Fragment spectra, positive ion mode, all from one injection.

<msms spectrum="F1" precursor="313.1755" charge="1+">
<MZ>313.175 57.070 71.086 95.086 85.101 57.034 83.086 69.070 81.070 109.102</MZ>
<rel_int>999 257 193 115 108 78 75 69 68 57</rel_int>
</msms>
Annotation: Low-mass fragments fit 109.102 C8H13+, 95.086 C7H11+, 85.101 C6H13+, 83.086 C6H11+, 81.070 C6H9+, 71.086 C5H11+, 69.070 C5H9+, 57.034 C3H5O+. Elutes at 6.1 min.

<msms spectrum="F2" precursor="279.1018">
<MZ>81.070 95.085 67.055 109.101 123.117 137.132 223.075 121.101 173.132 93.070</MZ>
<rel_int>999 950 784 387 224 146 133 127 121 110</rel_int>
<ann>"C6H9+" "" "C5H7+" "" "" "" "C15H11O2+ (C3H4O lost)" "" "" "C7H9+"</ann>
</msms>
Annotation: Tentative composition C18H15O3+. Elutes at 6.3 min.

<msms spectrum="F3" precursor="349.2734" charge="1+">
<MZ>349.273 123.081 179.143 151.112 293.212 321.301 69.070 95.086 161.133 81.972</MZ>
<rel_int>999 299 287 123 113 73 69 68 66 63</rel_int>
<ann>"C22H37O3+ (precursor)" "C8H11O+" "C12H19O+" "C10H15O+" "C18H29O3+ (C4H8 lost)" "" "C5H9+" "C7H11+" "C12H17+" ""</ann>
</msms>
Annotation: C22H37O3+; most likely C22H36O3 as [M+H]+. No structure assigned. Elutes at 7.0 min.
Structure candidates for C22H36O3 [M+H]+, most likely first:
  12,15-Epoxy-13,14-dimethyleicosa-10,12,14-trienoic acid, CCCCCc1oc(C=CCCCCCCCCC(=O)O)c(C)c1C, p=0.38
  other, p=0.62

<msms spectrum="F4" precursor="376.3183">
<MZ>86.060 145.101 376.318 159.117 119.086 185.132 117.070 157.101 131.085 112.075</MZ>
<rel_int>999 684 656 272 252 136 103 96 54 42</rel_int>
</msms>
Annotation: Low-mass fragments fit 159.117 C12H15+, 157.101 C12H13+, 145.101 C11H13+, 131.085 C10H11+, 119.086 C9H11+, 117.070 C9H9+, 86.060 C4H8NO+. Elutes at 7.3 min.

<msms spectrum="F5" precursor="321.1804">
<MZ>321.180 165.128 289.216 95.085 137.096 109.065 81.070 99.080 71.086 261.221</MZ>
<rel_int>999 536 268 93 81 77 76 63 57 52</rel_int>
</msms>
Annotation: Low-mass fragments fit 165.128 C11H17O+, 137.096 C9H13O+, 109.065 C7H9O+, 99.080 C6H11O+, 95.085 C7H11+, 81.070 C6H9+, 71.086 C5H11+. Elutes at 7.1 min.

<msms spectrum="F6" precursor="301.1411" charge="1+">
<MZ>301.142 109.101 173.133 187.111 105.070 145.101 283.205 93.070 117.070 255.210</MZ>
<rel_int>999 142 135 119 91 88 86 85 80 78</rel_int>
<ann>"C16H22NaO4+ (precursor)" "C8H13+" "C13H17+" "C13H15O+" "C8H9+" "C11H13+" "" "C7H9+" "C9H9+" ""</ann>
</msms>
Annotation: C16H22NaO4+; most likely C16H22O4 as [M+Na]+. No structure assigned. This scan alone may not settle the call. Elutes at 6.7 min.

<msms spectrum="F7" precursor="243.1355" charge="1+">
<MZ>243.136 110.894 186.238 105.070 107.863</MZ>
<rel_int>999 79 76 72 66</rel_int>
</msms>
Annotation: Tentative composition C14H20NaO2+. Elutes at 6.2 min.

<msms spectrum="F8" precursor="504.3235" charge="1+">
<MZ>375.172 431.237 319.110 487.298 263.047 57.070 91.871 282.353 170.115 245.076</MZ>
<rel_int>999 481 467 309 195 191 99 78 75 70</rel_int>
<ann>"C21H28O4P+" "" "C17H20O4P+" "C29H44O4P+ (NH3 lost)" "C13H12O4P+" "C4H9+" "" "" "" ""</ann>
</msms>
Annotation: [M+NH4]+ of C29H43O4P; best candidate, uncertain: CC(C)(C)c1cc2c(c(C(C)(C)C)c1)OP(=O)(O)Oc1c(cc(C(C)(C)C)cc1C(C)(C)C)C2. Elutes at 7.3 min.
Structure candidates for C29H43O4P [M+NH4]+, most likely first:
  CC(C)(C)c1cc2c(c(C(C)(C)C)c1)OP(=O)(O)Oc1c(cc(C(C)(C)C)cc1C(C)(C)C)C2, p=0.61
  other, p=0.39

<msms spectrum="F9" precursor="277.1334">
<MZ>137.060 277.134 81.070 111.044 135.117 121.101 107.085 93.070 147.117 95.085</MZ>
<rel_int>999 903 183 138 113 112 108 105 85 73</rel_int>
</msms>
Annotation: Low-mass fragments fit 147.117 C11H15+, 135.117 C10H15+, 121.101 C9H13+, 107.085 C8H11+, 95.085 C7H11+, 93.070 C7H9+, 81.070 C6H9+. Elutes at 5.9 min.

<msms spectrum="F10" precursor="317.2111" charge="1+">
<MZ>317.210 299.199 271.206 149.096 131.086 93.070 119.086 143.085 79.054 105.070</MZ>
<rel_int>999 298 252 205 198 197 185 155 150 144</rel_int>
<ann>"C20H29O3+ (precursor)" "" "C19H27O+ (CH2O2 lost)" "C10H13O+" "C10H11+" "C7H9+" "C9H11+" "C11H11+" "C6H7+" "C8H9+"</ann>
</msms>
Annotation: Ion formula C20H29O3+; adduct and structure open. Elutes at 5.7 min.

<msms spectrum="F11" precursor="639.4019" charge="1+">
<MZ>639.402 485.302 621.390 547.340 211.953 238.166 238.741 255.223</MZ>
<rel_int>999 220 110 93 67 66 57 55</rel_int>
<ann>"C40H56NaO5+ (precursor)" "C31H42NaO3+" "C40H54NaO4+ (H2O lost)" "C33H48NaO5+ (C7H8 lost)" "" "" "" ""</ann>
</msms>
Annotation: [M+Na]+ of C40H56O5; best candidate, uncertain: Fucoxanthinol, CC(C=C=C1C(C)(C)CC(O)CC1(C)O)=CC=CC(C)=CC=CC=C(C)C=CC=C(C)C(=O)CC12OC1(C)CC(O)CC2(C)C. This ion alone may not settle the call. Elutes at 7.0 min.

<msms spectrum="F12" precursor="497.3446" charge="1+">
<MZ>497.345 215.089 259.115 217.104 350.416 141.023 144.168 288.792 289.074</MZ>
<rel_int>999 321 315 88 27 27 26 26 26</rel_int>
<ann>"C26H50NaO7+ (precursor)" "C8H16NaO5+" "C10H20NaO6+" "C8H18NaO5+" "" "" "" "" ""</ann>
</msms>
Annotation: Tentative composition C26H50NaO7+. Elutes at 6.2 min.

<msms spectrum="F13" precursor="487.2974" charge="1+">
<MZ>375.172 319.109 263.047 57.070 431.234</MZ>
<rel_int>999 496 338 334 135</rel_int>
<ann>"C21H28O4P+" "C17H20O4P+" "C13H12O4P+" "C4H9+" "C25H36O4P+ (C4H8 lost)"</ann>
</msms>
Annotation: [M+H]+ of C29H43O4P; best candidate, uncertain: CC(C)(C)c1cc2c(c(C(C)(C)C)c1)OP(=O)(O)Oc1c(cc(C(C)(C)C)cc1C(C)(C)C)C2. Class: Organic phosphoric acids and derivatives. Elutes at 7.3 min.
Structure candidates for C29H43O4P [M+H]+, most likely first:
  CC(C)(C)c1cc2c(c(C(C)(C)C)c1)OP(=O)(O)Oc1c(cc(C(C)(C)C)cc1C(C)(C)C)C2, p=0.54
  CC(C)(C)c1ccc2c(C(C)(C)C)c1Cc1c(C(C)(C)C)ccc(c1C(C)(C)C)OP(=O)(O)O2, p=0.04
  COP1(=O)Oc2c(cc(C(C)(C)C)cc2C(C)(C)C)-c2cc(C(C)(C)C)cc(C(C)(C)C)c2O1, p=0.04
  CC(C)(C)c1cc2c(c(C(C)(C)C)c1)Cc1c(cc(C(C)(C)C)cc1C(C)(C)C)OP(=O)(O)O2, p=0.04
  other, p=0.34

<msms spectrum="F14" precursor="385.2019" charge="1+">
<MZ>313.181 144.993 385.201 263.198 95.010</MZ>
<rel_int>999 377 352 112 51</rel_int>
<ann>"C15H30NaO3S+ (C3H4O2 lost)" "C3H6NaO3S+" "C18H34NaO5S+ (precursor)" "C15H28NaO2+" "C3H4NaO2+"</ann>
</msms>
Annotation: Tentative composition C18H34NaO5S+. Elutes at 6.6 min.
Structure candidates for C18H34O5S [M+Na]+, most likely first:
  CCCCCCCCCCCCOC(=O)CCS(=O)CCC(=O)O (in silico), p=0.13
  other, p=0.87

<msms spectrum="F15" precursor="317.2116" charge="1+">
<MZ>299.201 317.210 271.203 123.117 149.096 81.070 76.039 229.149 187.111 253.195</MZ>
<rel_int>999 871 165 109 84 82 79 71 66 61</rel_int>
<ann>"C20H27O2+ (H2O lost)" "C20H29O3+ (precursor)" "" "C9H15+" "C10H13O+" "C6H9+" "" "" "C13H15O+" "C19H25+ (CH2O2 + H2O lost)"</ann>
</msms>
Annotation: C20H29O3+; most likely C20H28O3 as [M+H]+. No structure assigned. Elutes at 6.1 min.

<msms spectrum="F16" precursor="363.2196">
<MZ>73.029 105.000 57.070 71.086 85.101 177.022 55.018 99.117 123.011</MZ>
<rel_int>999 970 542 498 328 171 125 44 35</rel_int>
<ann>"C3H5O2+" "C3H5O2S+" "C4H9+" "C5H11+" "C6H13+" "C6H9O4S+" "C3H3O+" "C7H15+" ""</ann>
</msms>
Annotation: Tentative composition C18H35O5S+. Elutes at 6.5 min.
Structure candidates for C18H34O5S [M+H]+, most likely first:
  CCCCCCCCCCCCOC(=O)CCS(=O)CCC(=O)O (in silico), p=0.17
  other, p=0.83

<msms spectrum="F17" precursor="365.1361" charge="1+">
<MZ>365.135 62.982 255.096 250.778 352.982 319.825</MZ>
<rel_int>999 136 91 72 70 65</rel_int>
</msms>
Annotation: Tentative composition C20H22NaO5+. This ion alone may not settle the call. Elutes at 6.4 min.

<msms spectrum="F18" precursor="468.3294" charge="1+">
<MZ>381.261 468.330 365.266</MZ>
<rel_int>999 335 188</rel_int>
<ann>"C20H38NaO5+ (C4H9NO lost)" "C24H47NNaO6+ (precursor)" "C20H38NaO4+"</ann>
</msms>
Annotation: Tentative composition C24H47NNaO6+. This scan alone may not settle the call. Elutes at 6.0 min.

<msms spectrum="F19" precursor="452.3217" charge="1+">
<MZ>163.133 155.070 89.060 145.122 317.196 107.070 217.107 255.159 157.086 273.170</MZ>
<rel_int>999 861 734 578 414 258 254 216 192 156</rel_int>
<ann>"C8H19O3+" "C8H11O3+" "C4H9O2+" "C8H17O2+" "" "C4H11O3+" "C10H17O5+" "" "C8H13O3+" ""</ann>
</msms>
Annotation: [M+NH4]+ of C22H42O8, probably Bis[2-(2-butoxyethoxy)ethyl] hexandioate, CCCCOCCOCCOC(=O)CCCCC(=O)OCCOCCOCCCC. Elutes at 6.4 min.
Structure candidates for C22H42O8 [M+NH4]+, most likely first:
  Bis[2-(2-butoxyethoxy)ethyl] hexandioate, CCCCOCCOCCOC(=O)CCCCC(=O)OCCOCCOCCCC, p=0.71
  bis[2-(2-butoxyethoxy)ethyl] 2-propylpropanedioate, CCCCOCCOCCOC(=O)C(CCC)C(=O)OCCOCCOCCCC, p=0.03
  other, p=0.26

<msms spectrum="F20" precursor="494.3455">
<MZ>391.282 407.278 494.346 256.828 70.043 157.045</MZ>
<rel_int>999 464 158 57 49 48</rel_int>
<ann>"C22H40NaO4+" "C24H39O5+ (C2H10NNaO lost)" "C26H49NNaO6+ (precursor)" "" "" ""</ann>
</msms>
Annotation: Tentative composition C26H49NNaO6+. This scan alone may not settle the call. Elutes at 6.3 min.

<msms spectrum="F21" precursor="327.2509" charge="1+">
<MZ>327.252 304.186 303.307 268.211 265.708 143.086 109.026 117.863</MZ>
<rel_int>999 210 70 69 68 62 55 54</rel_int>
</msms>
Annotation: Ion formula C17H36NaO4+; adduct and structure open. This ion alone may not settle the call. Elutes at 6.8 min.

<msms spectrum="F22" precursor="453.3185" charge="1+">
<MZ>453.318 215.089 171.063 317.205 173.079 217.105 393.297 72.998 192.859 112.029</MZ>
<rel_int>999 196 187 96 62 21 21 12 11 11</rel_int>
<ann>"C24H46NaO6+ (precursor)" "C8H16NaO5+" "C6H12NaO4+" "" "C6H14NaO4+" "C8H18NaO5+" "C22H42NaO4+ (C2H4O2 lost)" "" "" ""</ann>
</msms>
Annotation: Tentative composition C24H46NaO6+. Elutes at 6.2 min.

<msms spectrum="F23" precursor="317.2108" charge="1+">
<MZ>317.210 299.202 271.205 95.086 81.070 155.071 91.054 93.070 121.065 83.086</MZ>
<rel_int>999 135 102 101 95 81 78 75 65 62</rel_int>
<ann>"C20H29O3+ (precursor)" "" "" "C7H11+" "C6H9+" "C8H11O3+" "C7H7+" "C7H9+" "C8H9O+" "C6H11+"</ann>
</msms>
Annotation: Ion formula C20H29O3+; adduct and structure open. Elutes at 6.5 min.
Structure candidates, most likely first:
  15-deoxy-PGJ2, CCCCCC=CC=C1C(=O)C=CC1CC=CCCCC(=O)O as [M+H]+, p=0.44
  prostaglandin J2, CCCCCC(O)C=CC1=C(C=CCCCCC(=O)O)CCC1=O as [M+H-H2O]+, p=0.07
  Cafestol, CC12CCc3occc3C1CCC13CC(CCC12)C(O)(CO)C3 as [M+H]+, p=0.04
  15-deoxy-Delta(12,14)-prostaglandin A2, CCCCCC=CC=C1C=CC(=O)C1CC=CCCCC(=O)O as [M+H]+, p=0.04
  other, p=0.41

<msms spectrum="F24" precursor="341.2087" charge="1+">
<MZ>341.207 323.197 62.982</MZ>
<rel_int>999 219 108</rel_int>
<ann>"C20H30NaO3+ (precursor)" "C20H28NaO2+ (H2O lost)" ""</ann>
</msms>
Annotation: C20H30NaO3+; most likely C20H30O3 as [M+Na]+. No structure assigned. Class: Prenol lipids. This ion alone may not settle the call. Elutes at 6.3 min.

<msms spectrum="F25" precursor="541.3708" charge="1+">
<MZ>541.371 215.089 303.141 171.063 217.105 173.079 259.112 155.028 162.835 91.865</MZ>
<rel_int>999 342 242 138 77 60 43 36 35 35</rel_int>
<ann>"C28H54NaO8+ (precursor)" "C8H16NaO5+" "C12H24NaO7+" "C6H12NaO4+" "C8H18NaO5+" "C6H14NaO4+" "" "" "" ""</ann>
</msms>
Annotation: Tentative composition C28H54NaO8+. Elutes at 6.2 min.

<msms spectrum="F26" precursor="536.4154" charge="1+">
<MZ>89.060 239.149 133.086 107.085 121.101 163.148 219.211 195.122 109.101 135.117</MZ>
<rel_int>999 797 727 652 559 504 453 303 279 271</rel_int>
<ann>"" "C10H23O6+" "" "C8H11+" "C9H13+" "C12H19+" "C16H27+" "C8H19O5+" "C8H13+" "C10H15+"</ann>
</msms>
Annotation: C28H58NO8+; most likely C28H54O8 as [M+NH4]+. No structure assigned. Elutes at 6.2 min.

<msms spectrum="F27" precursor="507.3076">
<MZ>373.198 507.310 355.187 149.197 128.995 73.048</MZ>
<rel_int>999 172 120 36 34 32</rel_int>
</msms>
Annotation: Candidate ion formulas, none certain: C25H48O8P+ 0.19. Elutes at 7.5 min.

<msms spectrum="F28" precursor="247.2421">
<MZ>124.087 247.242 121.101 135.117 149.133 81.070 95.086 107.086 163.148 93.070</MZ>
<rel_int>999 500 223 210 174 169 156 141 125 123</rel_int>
<ann>"" "C18H31+ (precursor)" "C9H13+" "C10H15+" "C11H17+ (C7H14 lost)" "C6H9+" "C7H11+" "C8H11+" "C12H19+ (C6H12 lost)" "C7H9+"</ann>
</msms>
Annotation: Ion formula C18H31+; adduct and structure open. Elutes at 7.0 min.
Structure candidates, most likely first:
  octadeca-7,9,12-trien-6-ol, CCCCCC=CCC=CC=CC(O)CCCCC as [M+H-H2O]+, p=0.16
  octadeca-9,12,15-trien-8-ol, CCC=CCC=CCC=CC(O)CCCCCCC as [M+H-H2O]+, p=0.08
  octadeca-3,6,9,12-tetraene, CCC=CCC=CCC=CCC=CCCCCC as [M+H]+, p=0.06
  other, p=0.70

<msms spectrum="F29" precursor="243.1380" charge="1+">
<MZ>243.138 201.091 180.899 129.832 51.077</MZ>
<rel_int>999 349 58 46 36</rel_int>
<ann>"C16H19O2+ (precursor)" "C13H13O2+ (C3H6 lost)" "" "" ""</ann>
</msms>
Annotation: C16H19O2+; most likely C16H18O2 as [M+H]+. No structure assigned. Elutes at 7.2 min.

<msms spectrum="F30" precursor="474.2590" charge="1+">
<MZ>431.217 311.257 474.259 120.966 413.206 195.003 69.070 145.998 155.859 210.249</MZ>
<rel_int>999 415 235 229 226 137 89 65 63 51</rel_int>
<ann>"C19H37NaO7P+ (C2H5N lost)" "C19H35O3+" "C21H42NNaO7P+ (precursor)" "" "C19H35NaO6P+ (C2H7NO lost)" "C3H9NaO6P+" "C5H9+" "C2H6NNaO3P+" "" ""</ann>
</msms>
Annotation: Tentatively the lipid LPE 16:1 (C21H42NO7P, [M+Na]+). Elutes at 5.8 min.

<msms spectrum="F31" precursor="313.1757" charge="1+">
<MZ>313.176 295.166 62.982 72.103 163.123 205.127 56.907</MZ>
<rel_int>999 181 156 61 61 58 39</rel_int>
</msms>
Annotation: Mass differences fit H2O to 295.166. Low-mass fragments fit 163.123 C10H15N2+. Elutes at 5.6 min.

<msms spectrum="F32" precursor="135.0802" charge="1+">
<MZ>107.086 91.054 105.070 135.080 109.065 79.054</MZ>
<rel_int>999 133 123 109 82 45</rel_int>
<ann>"C8H11+ (CO lost)" "C7H7+ (C2H4O lost)" "C8H9+ (CH2O lost)" "C9H11O+ (precursor)" "C7H9O+ (C2H2 lost)" "C6H7+ (C3H4O lost)"</ann>
</msms>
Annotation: C9H11O+; most likely C9H10O as [M+H]+. No structure assigned. Class: Benzene and substituted derivatives. Elutes at 5.5 min.
Structure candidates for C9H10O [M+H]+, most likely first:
  3,4-Dimethylbenzaldehyde, Cc1ccc(C=O)cc1C, p=0.15
  2,4-Dimethylbenzaldehyde, Cc1ccc(C=O)c(C)c1, p=0.07
  3,5-Dimethylbenzaldehyde, Cc1cc(C)cc(C=O)c1, p=0.04
  other, p=0.74

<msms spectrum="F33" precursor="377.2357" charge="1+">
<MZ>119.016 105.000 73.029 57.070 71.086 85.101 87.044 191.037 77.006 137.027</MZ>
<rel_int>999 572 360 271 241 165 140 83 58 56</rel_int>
<ann>"C4H7O2S+" "C3H5O2S+" "C3H5O2+" "C4H9+" "C5H11+" "C6H13+" "C4H7O2+" "C7H11O4S+" "C2H5OS+" "C4H9O3S+"</ann>
</msms>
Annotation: C19H37O5S+; most likely C19H36O5S as [M+H]+. No structure assigned. Class: Carboxylic acids and derivatives. Elutes at 7.1 min.

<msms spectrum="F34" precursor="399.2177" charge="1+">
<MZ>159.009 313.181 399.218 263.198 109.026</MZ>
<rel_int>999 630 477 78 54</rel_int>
<ann>"" "C15H30NaO3S+ (C4H6O2 lost)" "C19H36NaO5S+ (precursor)" "C15H28NaO2+" "C4H6NaO2+"</ann>
</msms>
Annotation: Tentative composition C19H36NaO5S+. Elutes at 7.1 min.

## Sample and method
Source given for the study: environmental samples
Instrument: Q Exactive
This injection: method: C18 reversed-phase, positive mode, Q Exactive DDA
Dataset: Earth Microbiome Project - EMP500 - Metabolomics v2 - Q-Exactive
